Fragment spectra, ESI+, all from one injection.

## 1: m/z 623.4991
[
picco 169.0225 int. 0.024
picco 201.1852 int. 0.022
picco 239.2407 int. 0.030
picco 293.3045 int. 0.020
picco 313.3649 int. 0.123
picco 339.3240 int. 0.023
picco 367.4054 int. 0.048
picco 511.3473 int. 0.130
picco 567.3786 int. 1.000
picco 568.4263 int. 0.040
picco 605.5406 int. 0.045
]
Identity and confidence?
Composition C41H67O4+; not identified further. A better scan would help confirm this. Much of the strong signal is not assigned to this ion. RT = 2602 s

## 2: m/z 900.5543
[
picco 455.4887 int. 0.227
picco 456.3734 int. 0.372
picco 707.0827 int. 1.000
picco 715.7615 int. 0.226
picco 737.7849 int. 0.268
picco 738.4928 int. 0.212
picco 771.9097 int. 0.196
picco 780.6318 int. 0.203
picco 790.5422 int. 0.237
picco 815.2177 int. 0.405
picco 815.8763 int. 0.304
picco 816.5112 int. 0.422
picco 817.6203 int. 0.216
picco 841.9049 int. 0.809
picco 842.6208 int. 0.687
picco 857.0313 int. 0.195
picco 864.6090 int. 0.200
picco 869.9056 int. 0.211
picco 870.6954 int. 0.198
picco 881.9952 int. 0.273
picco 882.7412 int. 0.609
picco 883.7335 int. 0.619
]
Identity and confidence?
Ion formula probably C47H83NO13P+. This ion alone may not settle the call. RT = 2605 s

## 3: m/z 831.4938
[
picco 264.9308 int. 0.029
picco 282.9632 int. 1.000
picco 549.5500 int. 0.309
picco 571.5085 int. 0.296 <C38H67O3+>
picco 575.3026 int. 0.035
picco 589.5526 int. 0.045
]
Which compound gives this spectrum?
Tentatively the lipid PI 32:1 (C41H77O13P, [M+Na]+). A better scan would help confirm this. RT = 2609 s

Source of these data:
Species: Homo sapiens
Acquired on: LTQ Orbitrap Velos
Run details: time: 7 hours; material: Calu-3 2B4 cells; treatment: MERS-CoV expressing RFP infection; method: lipidomics, positive mode
Project: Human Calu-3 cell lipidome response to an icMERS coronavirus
